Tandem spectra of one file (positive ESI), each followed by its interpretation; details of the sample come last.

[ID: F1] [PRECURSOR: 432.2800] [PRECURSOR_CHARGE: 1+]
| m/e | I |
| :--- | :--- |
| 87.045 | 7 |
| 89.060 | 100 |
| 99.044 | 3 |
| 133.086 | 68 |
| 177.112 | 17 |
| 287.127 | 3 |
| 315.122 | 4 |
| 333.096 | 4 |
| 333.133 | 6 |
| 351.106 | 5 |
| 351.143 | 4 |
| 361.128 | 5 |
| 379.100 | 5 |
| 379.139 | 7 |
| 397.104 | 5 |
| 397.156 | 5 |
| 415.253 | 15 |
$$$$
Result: Likely Nonaethylene glycol, OCCOCCOCCOCCOCCOCCOCCOCCOCCO (C18H38O10, [M+NH4]+). Likely class: Organooxygen compounds. tR 217 s.
Possible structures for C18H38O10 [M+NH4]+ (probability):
Nonaethylene glycol, OCCOCCOCCOCCOCCOCCOCCOCCOCCO, p=0.84
not listed, p=0.16
Peak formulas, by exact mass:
87.045 = C4H7O2+
89.060 = C4H9O2+
133.086 = C6H13O3+
177.112 = C8H17O4+

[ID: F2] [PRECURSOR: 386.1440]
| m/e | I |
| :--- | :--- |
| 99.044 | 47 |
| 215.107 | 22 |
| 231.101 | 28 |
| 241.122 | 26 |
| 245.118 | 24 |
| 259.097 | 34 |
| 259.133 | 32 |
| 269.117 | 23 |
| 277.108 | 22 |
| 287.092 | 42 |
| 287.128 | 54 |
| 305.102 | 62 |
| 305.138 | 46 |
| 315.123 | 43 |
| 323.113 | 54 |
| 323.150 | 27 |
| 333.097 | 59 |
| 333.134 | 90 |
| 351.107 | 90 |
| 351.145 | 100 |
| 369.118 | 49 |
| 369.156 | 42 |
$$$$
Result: C17H24NO9+; most likely C17H20O9 as [M+NH4]+. No structure assigned. tR 218 s.
Peak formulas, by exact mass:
99.044 = C5H7O2+
215.107 = C14H15O2+
231.101 = C14H15O3+
241.122 = C16H17O2+
245.118 = C15H17O3+
259.097 = C15H15O4+
259.133 = C16H19O3+
277.108 = C15H17O5+
287.092 = C16H15O5+
305.102 = C16H17O6+
323.113 = C16H19O7+
333.097 = C17H17O7+
351.107 = C17H19O8+

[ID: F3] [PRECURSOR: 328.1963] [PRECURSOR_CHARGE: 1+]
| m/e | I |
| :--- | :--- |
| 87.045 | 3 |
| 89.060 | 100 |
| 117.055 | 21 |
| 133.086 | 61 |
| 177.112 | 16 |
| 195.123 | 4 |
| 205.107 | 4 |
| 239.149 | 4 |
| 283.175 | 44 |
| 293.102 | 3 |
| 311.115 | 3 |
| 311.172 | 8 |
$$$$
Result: Likely O=COCCOCCOCCOCCOCCOCCO (C13H26O8, [M+NH4]+). tR 219 s.
Possible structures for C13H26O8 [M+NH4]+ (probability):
O=COCCOCCOCCOCCOCCOCCO, p=0.71
not listed, p=0.29
Peak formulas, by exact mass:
89.060 = C4H9O2+
117.055 = C5H9O3+
133.086 = C6H13O3+
177.112 = C8H17O4+
283.175 = C12H27O7+

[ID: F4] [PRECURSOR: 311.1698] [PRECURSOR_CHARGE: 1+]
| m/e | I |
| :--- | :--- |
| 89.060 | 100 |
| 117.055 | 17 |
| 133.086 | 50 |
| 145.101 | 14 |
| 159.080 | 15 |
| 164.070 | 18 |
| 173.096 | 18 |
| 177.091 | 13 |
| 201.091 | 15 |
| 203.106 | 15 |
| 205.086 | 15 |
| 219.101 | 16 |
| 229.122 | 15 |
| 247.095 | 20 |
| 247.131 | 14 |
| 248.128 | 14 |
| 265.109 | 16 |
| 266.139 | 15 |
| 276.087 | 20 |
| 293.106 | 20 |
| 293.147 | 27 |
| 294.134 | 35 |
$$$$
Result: Best ion formula, uncertain: C13H27O8+. This ion alone may not settle the call. tR 221 s.

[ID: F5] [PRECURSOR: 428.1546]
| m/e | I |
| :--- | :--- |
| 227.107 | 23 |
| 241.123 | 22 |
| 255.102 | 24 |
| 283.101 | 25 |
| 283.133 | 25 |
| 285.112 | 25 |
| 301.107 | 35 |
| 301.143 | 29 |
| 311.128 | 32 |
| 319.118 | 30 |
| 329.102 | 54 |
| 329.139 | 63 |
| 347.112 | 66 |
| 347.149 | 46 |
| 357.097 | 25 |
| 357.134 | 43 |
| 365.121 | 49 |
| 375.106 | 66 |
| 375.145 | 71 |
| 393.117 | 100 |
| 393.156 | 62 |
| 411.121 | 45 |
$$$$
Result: C19H26NO10+; most likely C19H22O10 as [M+NH4]+. No structure assigned. tR 221 s.
Peak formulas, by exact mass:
227.107 = C15H15O2+
241.123 = C16H17O2+
255.102 = C16H15O3+
283.133 = C18H19O3+
285.112 = C17H17O4+
301.107 = C17H17O5+
301.143 = C18H21O4+
319.118 = C17H19O6+
329.102 = C18H17O6+
347.112 = C18H19O7+
357.097 = C19H17O7+

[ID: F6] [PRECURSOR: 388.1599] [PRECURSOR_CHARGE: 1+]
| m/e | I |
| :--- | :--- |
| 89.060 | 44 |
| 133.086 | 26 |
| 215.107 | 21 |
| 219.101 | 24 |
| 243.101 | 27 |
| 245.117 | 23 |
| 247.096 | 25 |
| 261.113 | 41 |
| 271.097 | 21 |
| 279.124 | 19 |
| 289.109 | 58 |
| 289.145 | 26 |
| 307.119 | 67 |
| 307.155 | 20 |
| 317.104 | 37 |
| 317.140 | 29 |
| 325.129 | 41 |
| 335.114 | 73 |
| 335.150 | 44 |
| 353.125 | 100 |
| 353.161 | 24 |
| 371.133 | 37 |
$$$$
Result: C17H26NO9+; most likely C17H22O9 as [M+NH4]+. No structure assigned. Likely class: Prenol lipids. tR 223 s.
Peak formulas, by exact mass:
89.060 = C4H9O2+
133.086 = C6H13O3+
215.107 = C14H15O2+
219.101 = C13H15O3+
243.101 = C15H15O3+
245.117 = C15H17O3+
247.096 = C14H15O4+
261.113 = C15H17O4+
271.097 = C16H15O4+
289.109 = C16H17O5+
307.119 = C16H19O6+
325.129 = C16H21O7+
335.114 = C17H19O7+

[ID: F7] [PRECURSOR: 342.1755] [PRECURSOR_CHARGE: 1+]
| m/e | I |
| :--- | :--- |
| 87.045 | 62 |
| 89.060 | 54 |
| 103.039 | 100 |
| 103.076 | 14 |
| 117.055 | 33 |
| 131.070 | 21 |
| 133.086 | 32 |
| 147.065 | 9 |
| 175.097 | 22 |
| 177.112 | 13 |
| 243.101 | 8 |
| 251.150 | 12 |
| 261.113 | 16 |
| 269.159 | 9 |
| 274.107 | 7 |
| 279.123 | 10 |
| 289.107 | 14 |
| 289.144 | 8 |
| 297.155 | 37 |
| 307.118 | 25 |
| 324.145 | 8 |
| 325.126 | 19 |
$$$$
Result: C13H28NO9+; most likely C13H24O9 as [M+NH4]+. No structure assigned. Likely class: Carboxylic acids and derivatives. This scan alone may not settle the call. tR 226 s.
Possible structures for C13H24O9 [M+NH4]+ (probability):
COC(=O)COCCOCCOCCOCCOCC(=O)O, p=0.21
not listed, p=0.79
Peak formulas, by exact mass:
87.045 = C4H7O2+
89.060 = C4H9O2+
103.039 = C4H7O3+
103.076 = C5H11O2+
117.055 = C5H9O3+
131.070 = C6H11O3+
133.086 = C6H13O3+
147.065 = C6H11O4+
175.097 = C8H15O4+
177.112 = C8H17O4+
251.150 = C11H23O6+
269.159 = C11H25O7+
297.155 = C12H25O8+

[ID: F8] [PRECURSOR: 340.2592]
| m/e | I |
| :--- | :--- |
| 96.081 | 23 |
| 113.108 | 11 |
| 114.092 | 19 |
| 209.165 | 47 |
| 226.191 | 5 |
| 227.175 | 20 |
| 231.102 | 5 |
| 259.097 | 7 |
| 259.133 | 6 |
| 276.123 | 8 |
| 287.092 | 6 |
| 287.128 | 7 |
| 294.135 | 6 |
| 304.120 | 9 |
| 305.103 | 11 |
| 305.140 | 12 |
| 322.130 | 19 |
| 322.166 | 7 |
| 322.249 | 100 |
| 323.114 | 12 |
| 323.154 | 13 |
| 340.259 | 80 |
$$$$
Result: Tentatively O=C1CCCCCNC(=O)CCCCCNC(=O)CCCCCN1 (C18H33N3O3, [M+H]+). Likely class: Lactams. tR 227 s.
Possible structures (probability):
O=C1CCCCCNC(=O)CCCCCNC(=O)CCCCCN1 as [M+H]+, p=0.67
6-[6-(6-aminohexanoylamino)hexanoylamino]hexanoic acid, NCCCCCC(=O)NCCCCCC(=O)NCCCCCC(=O)O as [M+H-H2O]+, p=0.03
not listed, p=0.30
Peak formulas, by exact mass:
96.081 = C6H10N+
113.108 = C6H13N2+
114.092 = C6H12NO+
209.165 = C12H21N2O+
226.191 = C12H24N3O+
227.175 = C12H23N2O2+
322.249 = C18H32N3O2+
340.259 = precursor

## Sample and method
Source given for the study: environmental samples
MS platform: Q Exactive
Method: C18 reverse phase, Q Exactive
Extract: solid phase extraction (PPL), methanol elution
Material: seawater dissolved organic matter
Depth (m): 10
Setting: reef
Dataset: DOM samples from Aruba 2019
MassIVE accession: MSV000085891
